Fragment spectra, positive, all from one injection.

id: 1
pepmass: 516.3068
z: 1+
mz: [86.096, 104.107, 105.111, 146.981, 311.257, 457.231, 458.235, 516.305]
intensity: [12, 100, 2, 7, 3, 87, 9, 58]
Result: Precursor loses C3H9N to 457.231. Small ions: 104.107 C5H14NO+, 86.096 C5H12N+. Formula candidates: C24H48NNaO7P+, score 0.49; C28H42N3O6+, score 0.30. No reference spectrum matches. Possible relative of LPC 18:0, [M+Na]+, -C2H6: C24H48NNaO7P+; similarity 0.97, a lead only.

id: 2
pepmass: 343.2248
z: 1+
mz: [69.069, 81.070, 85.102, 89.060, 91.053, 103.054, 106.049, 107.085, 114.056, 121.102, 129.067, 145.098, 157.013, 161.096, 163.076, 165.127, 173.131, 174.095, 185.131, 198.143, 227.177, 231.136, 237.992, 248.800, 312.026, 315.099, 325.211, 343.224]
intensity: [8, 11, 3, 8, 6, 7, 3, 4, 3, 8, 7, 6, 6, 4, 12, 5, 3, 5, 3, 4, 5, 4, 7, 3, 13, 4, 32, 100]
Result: Best ion formula, uncertain: C20H32NaO3+.

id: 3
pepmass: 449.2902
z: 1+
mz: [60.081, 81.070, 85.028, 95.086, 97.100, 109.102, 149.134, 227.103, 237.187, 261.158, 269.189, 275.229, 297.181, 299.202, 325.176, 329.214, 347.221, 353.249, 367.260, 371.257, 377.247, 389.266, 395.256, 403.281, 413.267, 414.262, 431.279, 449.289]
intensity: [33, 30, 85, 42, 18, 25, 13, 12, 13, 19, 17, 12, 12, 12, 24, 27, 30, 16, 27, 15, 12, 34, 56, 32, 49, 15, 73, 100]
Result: Precursor loses H2O to 431.279, 2 H2O to 413.267. Small ions: 95.086 C7H11+, 85.028 C4H5O2+, 81.070 C6H9+. No formula scored well. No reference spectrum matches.

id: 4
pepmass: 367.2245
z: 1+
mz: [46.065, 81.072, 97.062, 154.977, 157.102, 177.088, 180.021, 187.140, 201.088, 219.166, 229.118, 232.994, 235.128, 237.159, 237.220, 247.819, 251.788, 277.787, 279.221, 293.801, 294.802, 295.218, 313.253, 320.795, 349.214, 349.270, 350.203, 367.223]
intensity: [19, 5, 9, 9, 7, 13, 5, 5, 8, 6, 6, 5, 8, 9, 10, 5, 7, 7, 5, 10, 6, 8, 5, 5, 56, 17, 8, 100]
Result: Precursor loses H2O to 349.214. Small ions: 46.065 C2H8N+. No formula scored well. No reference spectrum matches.

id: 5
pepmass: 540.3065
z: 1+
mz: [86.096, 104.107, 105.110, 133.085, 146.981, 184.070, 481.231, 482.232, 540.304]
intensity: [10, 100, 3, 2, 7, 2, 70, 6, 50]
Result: Likely formula C26H48NO7P ([M+Na]+, ion C26H48NNaO7P+). Class: Glycerophospholipids. Estimated probability 0.99.
Annotated peaks: 86.096 C5H12N+ | 104.107 C5H14NO+ | 146.981 C2H5NaO4P+ | 481.231 C23H39NaO7P+ (C3H9N lost) | 540.304 C26H48NNaO7P+ precursor

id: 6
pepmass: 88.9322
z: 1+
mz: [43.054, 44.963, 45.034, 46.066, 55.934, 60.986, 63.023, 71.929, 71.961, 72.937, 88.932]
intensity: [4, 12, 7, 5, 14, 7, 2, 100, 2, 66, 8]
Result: Reads as inorganic or metal-containing ion. Estimated probability 0.80.

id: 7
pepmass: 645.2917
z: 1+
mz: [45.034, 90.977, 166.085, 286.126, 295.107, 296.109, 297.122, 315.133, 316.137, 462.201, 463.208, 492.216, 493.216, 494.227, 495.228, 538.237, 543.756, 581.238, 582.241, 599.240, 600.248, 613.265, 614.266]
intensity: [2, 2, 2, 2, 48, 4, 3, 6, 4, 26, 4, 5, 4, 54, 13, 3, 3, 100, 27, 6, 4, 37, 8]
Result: Best ion formula, uncertain: C35H41N4O8+. Class: Tetrapyrroles and derivatives. Estimated probability 0.62.
Annotated peaks: 295.107 C17H15N2O3+ | 315.133 C17H19N2O4+ | 462.201 C26H28N3O5+ (C9H13NO3 lost) | 463.208 C23H31N2O8+ (C12H10N2 lost) | 492.216 C32H30NO4+ (C3H11N3O4 lost) | 494.227 C27H32N3O6+ (C8H9NO2 lost) | 581.238 C33H33N4O6+ (C2H8O2 lost) | 613.265 C34H37N4O7+ (CH4O lost)

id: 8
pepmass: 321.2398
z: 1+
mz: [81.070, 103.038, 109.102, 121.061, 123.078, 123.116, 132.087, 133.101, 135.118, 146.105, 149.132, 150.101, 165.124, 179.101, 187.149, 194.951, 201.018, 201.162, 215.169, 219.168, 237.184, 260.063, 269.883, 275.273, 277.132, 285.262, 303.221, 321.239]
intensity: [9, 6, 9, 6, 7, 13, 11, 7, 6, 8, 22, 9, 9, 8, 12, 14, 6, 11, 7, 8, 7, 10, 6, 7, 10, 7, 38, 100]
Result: Best ion formula, uncertain: C18H34NaO3+. This spectrum alone may not be enough to confirm it.

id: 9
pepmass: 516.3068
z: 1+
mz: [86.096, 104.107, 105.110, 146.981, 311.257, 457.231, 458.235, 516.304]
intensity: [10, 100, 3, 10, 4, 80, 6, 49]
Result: Precursor loses C3H9N to 457.231. Formula candidates: C24H48NNaO7P+, score 0.57; C28H42N3O6+, score 0.30. If right, neutral C24H48NO7P, [M+Na]+. If C24H48NNaO7P+: peaks explained: 457.231 C21H39NaO7P+, 146.981 C2H5NaO4P+, 104.107 C5H14NO+, 86.096 C5H12N+. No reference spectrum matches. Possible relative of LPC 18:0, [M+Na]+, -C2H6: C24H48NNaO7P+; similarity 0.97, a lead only.

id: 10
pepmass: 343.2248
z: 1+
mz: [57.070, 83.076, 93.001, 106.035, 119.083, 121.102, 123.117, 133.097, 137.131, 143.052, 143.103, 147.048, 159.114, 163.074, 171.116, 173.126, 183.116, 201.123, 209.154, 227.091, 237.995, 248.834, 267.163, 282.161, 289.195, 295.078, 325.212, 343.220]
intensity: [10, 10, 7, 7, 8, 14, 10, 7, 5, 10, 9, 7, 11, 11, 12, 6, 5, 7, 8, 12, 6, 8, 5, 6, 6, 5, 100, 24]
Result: Best ion formula, uncertain: C20H32NaO3+.

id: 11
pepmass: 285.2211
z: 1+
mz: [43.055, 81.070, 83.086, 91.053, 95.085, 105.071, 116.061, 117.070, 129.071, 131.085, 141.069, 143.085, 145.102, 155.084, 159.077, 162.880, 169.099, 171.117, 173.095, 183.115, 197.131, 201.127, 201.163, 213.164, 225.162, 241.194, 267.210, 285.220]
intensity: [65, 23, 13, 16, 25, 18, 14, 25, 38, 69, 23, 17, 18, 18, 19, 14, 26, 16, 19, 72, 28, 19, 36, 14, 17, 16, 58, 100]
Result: The ion is C20H29O+. Estimated probability 1.00.
Annotated peaks: 43.055 C3H7+ | 81.070 C6H9+ | 83.086 C6H11+ | 95.085 C7H11+ (C13H18O lost) | 105.071 C8H9+ (C12H20O lost) | 117.070 C9H9+ (C11H20O lost) | 131.085 C10H11+ (C10H18O lost) | 141.069 C11H9+ (C9H20O lost) | 143.085 C11H11+ (C9H18O lost) | 171.117 C13H15+ (C7H14O lost) | 173.095 C12H13O+ (C8H16 lost) | 197.131 C15H17+ (C5H12O lost) | 201.127 C14H17O+ (C6H12 lost) | 201.163 C15H21+ (C5H8O lost) | 213.164 C16H21+ (C4H8O lost) | 241.194 C18H25+ (C2H4O lost) | 267.210 C20H27+ (H2O lost) | 285.220 C20H29O+ precursor

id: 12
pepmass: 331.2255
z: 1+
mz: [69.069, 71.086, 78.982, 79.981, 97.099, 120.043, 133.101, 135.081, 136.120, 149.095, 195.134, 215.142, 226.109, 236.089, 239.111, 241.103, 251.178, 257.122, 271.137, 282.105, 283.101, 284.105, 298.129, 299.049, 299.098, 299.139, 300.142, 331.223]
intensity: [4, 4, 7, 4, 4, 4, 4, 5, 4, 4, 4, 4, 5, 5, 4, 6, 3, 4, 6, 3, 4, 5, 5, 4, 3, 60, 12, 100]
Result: Small ions: 135.081 C9H11O+, 133.101 C10H13+, 71.086 C5H11+, 69.069 C5H9+. No formula scored well. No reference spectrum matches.

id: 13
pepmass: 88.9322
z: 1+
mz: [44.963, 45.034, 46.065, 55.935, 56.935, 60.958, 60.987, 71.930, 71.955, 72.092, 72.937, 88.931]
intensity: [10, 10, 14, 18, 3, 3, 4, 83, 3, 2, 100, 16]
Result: Reads as inorganic or metal-containing ion. Estimated probability 0.80.

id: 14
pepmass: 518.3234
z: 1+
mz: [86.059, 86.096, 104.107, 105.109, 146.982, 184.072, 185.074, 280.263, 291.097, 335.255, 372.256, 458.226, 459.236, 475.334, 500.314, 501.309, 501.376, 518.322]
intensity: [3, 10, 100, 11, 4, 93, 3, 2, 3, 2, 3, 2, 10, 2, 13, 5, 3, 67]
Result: Likely formula C26H48NO7P ([M+H]+, ion C26H49NO7P+). Class: Glycerophospholipids. Estimated probability 0.87.
Annotated peaks: 86.096 C5H12N+ | 104.107 C5H14NO+ | 184.072 C5H15NO4P+ | 500.314 C26H47NO6P+ (H2O lost) | 518.322 C26H49NO7P+ precursor

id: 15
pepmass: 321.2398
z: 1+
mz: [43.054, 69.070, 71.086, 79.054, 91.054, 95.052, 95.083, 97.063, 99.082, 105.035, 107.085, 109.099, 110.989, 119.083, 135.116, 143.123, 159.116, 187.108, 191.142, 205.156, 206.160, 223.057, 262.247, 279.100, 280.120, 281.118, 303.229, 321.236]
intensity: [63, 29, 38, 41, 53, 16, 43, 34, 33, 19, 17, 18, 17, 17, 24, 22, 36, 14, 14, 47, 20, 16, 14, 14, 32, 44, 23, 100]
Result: Precursor loses H2O to 303.229. Small ions: 159.116 C12H15+, 107.085 C8H11+, 91.054 C7H7+, 79.054 C6H7+, 69.070 C5H9+, 43.054 C3H7+. Formula candidates: C18H34NaO3+, score 0.09. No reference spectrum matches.

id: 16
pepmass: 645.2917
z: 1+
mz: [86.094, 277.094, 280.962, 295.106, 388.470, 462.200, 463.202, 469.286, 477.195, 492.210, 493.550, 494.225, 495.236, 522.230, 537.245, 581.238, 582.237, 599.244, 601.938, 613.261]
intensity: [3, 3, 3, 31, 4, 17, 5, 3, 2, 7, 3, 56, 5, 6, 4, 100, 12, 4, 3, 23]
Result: Best ion formula, uncertain: C35H41N4O8+. Estimated probability 0.62.
Annotated peaks: 295.106 C14H17NO6+• | 462.200 C26H28N3O5+ (C9H13NO3 lost) | 492.210 C27H30N3O6+ (C8H11NO2 lost) | 495.236 C29H35O7+ (C6H6N4O lost) | 581.238 C33H33N4O6+ (C2H8O2 lost) | 582.237 C34H34N2O7+•

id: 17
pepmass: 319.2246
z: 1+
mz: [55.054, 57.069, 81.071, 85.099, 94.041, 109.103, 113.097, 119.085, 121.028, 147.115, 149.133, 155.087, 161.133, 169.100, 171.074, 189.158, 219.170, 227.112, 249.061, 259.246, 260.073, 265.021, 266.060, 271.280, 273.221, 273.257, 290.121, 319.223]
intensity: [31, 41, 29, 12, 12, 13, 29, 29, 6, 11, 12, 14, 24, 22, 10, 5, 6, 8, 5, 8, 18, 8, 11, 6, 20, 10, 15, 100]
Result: Small ions: 119.085 C9H11+, 57.069 C4H9+, 55.054 C4H7+. No formula scored well. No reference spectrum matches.

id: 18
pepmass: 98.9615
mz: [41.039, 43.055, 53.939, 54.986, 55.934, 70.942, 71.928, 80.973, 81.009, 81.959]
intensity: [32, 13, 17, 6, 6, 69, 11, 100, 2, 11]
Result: Reads as inorganic or metal-containing ion. Estimated probability 0.80.

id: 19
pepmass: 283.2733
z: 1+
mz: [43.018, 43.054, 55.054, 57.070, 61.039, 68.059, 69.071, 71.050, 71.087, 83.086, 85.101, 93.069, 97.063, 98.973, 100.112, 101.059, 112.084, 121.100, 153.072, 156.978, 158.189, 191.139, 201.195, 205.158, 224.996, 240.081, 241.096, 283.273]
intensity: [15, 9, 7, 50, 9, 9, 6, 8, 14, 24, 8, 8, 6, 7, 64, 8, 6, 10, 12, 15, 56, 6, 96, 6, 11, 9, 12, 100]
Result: [M+H]+ of C17H34N2O; probably n-cyclohexyl-n'-decylurea, CCCCCCCCCCNC(=O)NC1CCCCC1 or a near isomer. Class: Organic carbonic acids and derivatives. Estimated probability 0.72.
Candidates for C17H34N2O [M+H]+, with the chance of each: n-cyclohexyl-n'-decylurea, CCCCCCCCCCNC(=O)NC1CCCCC1 0.72 | something else 0.28
Annotated peaks: 43.018 C2H3O+ | 43.054 C3H7+ | 55.054 C4H7+ | 57.070 C4H9+ | 71.050 C4H7O+ | 83.086 C6H11+ | 85.101 C6H13+ (C11H22N2O lost) | 93.069 C7H9+ (C10H26N2O lost) | 100.112 C6H14N+ (C11H21NO lost) | 201.195 C11H25N2O+ (C6H10 lost) | 283.273 C17H35N2O+ precursor

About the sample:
Source: Homo sapiens
Mass spectrometer: 6545 Q-TOF LC/MS
Project: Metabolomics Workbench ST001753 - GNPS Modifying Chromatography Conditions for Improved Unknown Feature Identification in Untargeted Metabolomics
